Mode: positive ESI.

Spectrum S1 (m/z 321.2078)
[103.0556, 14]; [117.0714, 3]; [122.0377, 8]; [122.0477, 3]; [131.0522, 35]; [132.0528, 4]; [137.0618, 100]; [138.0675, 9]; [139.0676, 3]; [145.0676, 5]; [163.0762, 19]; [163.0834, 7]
The ion is C19H29O4+. This scan alone may not settle the call. Much of the strong signal is not assigned to this ion. RT = 0.9 min Energy setting: 20.

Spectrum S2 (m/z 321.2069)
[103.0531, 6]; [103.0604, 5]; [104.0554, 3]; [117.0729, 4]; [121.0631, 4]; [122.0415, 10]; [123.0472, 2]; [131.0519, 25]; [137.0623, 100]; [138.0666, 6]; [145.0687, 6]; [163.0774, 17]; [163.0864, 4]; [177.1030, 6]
Tentative composition C19H29O4+. This scan alone may not settle the call. Much of the strong signal is not assigned to this ion. RT = 1.0 min Energy setting: 20.

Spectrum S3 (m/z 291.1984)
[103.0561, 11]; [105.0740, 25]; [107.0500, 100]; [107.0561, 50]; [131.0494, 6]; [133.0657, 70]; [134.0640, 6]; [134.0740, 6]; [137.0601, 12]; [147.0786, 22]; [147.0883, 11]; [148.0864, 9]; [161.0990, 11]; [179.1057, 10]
No annotation. RT = 1.0 min Energy setting: 20.

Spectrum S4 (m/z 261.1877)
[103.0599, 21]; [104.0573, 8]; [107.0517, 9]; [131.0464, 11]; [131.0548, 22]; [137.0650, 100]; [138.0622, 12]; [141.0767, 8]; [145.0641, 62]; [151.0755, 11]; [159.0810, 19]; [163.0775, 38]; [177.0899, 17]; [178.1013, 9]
No annotation. RT = 1.0 min Energy setting: 20.

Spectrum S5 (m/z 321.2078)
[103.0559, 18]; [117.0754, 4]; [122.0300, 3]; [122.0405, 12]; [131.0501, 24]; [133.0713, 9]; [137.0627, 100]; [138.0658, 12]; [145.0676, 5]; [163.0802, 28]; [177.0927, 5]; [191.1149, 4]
Ranked ion formulas (unconfirmed): C16H33O4S+ 0.11. RT = 0.9 min Energy setting: 20.

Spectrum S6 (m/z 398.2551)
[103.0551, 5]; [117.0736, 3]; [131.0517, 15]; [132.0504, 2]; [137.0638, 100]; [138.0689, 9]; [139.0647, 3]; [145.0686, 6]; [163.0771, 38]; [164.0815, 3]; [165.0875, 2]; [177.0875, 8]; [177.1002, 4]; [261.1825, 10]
The ion is C21H36NO6+. This scan alone may not settle the call. Much of the strong signal is not assigned to this ion. RT = 0.9 min Energy setting: 20.

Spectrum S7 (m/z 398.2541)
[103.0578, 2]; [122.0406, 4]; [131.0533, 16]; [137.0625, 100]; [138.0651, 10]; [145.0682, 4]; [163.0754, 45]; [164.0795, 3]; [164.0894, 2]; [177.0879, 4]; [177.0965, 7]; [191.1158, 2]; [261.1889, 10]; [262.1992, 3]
Likely formula C21H32O6 ([M+NH4]+, ion C21H36NO6+). Much of the strong signal is not assigned to this ion. RT = 1.0 min Energy setting: 20.

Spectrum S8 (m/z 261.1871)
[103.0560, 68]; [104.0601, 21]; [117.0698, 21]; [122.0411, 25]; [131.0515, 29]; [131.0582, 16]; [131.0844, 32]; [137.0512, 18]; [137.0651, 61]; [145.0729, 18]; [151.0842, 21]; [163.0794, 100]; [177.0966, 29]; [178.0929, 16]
Not annotated. RT = 1.0 min Energy setting: 20.

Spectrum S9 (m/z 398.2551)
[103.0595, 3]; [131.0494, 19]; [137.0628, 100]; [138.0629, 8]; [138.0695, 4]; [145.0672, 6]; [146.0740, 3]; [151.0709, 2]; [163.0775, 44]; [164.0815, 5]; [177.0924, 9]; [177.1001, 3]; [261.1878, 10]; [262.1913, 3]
The ion is C21H36NO6+. This scan alone may not settle the call. Much of the strong signal is not assigned to this ion. RT = 0.9 min Energy setting: 20.

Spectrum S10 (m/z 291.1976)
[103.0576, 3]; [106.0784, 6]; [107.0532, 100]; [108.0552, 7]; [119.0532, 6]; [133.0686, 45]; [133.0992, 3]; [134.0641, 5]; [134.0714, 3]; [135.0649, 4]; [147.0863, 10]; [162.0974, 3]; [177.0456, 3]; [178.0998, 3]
Ranked ion formulas (unconfirmed): C15H31O3S+ 0.24. RT = 1.0 min Energy setting: 20.

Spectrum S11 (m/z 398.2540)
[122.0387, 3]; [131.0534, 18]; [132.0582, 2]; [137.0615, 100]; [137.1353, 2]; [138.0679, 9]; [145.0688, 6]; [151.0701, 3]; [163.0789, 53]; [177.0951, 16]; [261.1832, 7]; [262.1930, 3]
The ion is C21H36NO6+. This scan alone may not settle the call. Much of the strong signal is not assigned to this ion. RT = 1.0 min Energy setting: 20.

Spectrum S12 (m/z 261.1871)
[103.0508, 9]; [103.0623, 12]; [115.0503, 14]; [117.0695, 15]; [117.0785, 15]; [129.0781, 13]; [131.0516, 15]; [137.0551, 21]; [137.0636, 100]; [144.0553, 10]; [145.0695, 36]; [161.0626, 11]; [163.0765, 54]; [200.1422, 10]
No confident match or formula. RT = 0.9 min Energy setting: 20.

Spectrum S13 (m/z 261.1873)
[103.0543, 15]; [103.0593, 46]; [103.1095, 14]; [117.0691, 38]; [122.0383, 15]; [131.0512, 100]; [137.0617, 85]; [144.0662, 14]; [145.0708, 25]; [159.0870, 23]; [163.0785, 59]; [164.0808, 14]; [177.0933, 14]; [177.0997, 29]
No confident match or formula. RT = 1.0 min Energy setting: 20.

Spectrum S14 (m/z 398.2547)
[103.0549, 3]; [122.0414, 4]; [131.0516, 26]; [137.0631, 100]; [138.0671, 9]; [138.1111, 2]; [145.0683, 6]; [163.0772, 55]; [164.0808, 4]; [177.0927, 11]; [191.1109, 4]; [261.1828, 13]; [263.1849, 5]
The ion is C21H36NO6+. This scan alone may not settle the call. Much of the strong signal is not assigned to this ion. RT = 1.0 min Energy setting: 20.

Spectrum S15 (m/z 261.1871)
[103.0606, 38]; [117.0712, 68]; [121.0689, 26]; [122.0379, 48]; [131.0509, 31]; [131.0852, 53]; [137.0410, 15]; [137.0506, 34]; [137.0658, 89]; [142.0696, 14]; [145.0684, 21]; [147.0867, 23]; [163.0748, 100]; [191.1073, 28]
No confident match or formula. RT = 0.9 min Energy setting: 20.

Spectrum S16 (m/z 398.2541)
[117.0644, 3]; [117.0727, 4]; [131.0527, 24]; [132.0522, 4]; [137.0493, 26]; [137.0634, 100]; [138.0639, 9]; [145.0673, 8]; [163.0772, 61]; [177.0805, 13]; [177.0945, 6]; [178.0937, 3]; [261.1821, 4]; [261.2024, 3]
The ion is C21H36NO6+. This scan alone may not settle the call. Much of the strong signal is not assigned to this ion. RT = 1.0 min Energy setting: 20.

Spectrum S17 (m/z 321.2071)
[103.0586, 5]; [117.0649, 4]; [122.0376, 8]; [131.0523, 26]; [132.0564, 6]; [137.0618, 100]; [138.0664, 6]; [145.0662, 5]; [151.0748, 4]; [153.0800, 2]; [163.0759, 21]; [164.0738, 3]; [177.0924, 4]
The ion is C19H29O4+. This scan alone may not settle the call. Much of the strong signal is not assigned to this ion. RT = 0.9 min Energy setting: 20.

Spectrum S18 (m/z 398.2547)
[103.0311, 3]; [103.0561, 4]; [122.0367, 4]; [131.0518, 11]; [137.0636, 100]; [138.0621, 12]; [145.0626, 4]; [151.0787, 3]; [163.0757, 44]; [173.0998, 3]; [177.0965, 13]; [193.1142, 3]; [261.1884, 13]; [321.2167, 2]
The ion is C21H36NO6+. This scan alone may not settle the call. Much of the strong signal is not assigned to this ion. RT = 1.0 min Energy setting: 20.

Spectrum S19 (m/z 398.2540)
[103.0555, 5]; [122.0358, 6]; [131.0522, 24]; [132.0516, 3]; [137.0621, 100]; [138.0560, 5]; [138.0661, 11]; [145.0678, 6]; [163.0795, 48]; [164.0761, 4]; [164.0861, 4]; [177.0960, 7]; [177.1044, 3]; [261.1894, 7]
The ion is C21H36NO6+. This scan alone may not settle the call. Much of the strong signal is not assigned to this ion. RT = 0.9 min Energy setting: 20.

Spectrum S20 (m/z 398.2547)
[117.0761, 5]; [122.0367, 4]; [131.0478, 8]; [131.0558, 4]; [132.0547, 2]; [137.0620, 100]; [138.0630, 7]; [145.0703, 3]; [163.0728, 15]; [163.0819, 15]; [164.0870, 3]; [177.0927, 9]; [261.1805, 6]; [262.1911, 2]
Likely formula C21H32O6 ([M+NH4]+, ion C21H36NO6+). Much of the strong signal is not assigned to this ion. RT = 1.0 min Energy setting: 20.

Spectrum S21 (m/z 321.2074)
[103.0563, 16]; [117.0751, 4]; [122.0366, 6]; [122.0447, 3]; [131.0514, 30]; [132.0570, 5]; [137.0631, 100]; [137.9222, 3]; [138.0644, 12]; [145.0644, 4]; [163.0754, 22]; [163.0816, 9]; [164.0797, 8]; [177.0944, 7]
The ion is C19H29O4+. This scan alone may not settle the call. Much of the strong signal is not assigned to this ion. RT = 1.0 min Energy setting: 20.

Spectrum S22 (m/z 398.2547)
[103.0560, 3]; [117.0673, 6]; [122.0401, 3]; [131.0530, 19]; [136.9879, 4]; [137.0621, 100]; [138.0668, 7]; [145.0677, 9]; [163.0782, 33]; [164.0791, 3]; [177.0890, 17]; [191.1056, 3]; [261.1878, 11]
The ion is C21H36NO6+. This scan alone may not settle the call. Much of the strong signal is not assigned to this ion. RT = 1.0 min Energy setting: 20.

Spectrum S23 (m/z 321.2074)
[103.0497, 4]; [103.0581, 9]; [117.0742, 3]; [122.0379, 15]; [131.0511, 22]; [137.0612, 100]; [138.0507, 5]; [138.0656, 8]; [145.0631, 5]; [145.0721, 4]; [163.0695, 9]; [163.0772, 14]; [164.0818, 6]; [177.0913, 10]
The ion is C19H29O4+. This scan alone may not settle the call. RT = 1.0 min Energy setting: 20.

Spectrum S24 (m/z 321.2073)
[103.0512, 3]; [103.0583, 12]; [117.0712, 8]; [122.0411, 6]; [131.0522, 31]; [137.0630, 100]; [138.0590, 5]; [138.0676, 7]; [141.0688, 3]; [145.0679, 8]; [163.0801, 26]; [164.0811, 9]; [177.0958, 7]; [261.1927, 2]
The ion is C19H29O4+. This scan alone may not settle the call. Much of the strong signal is not assigned to this ion. RT = 1.0 min Energy setting: 20.

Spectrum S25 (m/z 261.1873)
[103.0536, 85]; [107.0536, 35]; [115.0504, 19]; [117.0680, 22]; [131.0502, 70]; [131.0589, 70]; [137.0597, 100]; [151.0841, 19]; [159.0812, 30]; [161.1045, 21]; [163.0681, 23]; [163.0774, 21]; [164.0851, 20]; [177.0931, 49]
Ranked ion formulas (unconfirmed): C14H29O2S+ 0.30. RT = 1.0 min Energy setting: 20.

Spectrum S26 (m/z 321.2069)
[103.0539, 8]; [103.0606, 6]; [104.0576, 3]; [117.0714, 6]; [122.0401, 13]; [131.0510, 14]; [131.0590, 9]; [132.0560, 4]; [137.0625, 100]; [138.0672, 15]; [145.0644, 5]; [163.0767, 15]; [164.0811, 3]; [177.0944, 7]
Tentative composition C19H29O4+. This scan alone may not settle the call. Much of the strong signal is not assigned to this ion. RT = 1.0 min Energy setting: 20.

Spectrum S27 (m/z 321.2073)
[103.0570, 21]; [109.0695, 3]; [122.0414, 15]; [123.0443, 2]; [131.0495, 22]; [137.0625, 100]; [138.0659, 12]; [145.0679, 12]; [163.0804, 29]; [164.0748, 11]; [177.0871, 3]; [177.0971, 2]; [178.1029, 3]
The ion is C19H29O4+. This scan alone may not settle the call. Much of the strong signal is not assigned to this ion. RT = 1.0 min Energy setting: 20.

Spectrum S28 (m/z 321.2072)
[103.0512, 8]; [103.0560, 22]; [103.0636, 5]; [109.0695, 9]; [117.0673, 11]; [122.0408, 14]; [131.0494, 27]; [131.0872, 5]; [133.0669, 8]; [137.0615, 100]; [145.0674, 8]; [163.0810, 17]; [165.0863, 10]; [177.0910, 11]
The ion is C19H29O4+. This scan alone may not settle the call. Much of the strong signal is not assigned to this ion. RT = 1.0 min Energy setting: 20.

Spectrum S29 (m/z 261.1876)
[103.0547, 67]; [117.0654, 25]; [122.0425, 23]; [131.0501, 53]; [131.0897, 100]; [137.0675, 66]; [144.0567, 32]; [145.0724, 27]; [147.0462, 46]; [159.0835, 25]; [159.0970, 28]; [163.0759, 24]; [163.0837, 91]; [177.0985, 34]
No confident match or formula. RT = 1.0 min Energy setting: 20.

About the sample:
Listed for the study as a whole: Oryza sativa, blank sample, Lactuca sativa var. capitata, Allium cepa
Mass spectrometer: Waters Xevo G2 Q-Tof
Sample metadata: tissue: leaf, stem; organism: Zingiber officinale
Dataset: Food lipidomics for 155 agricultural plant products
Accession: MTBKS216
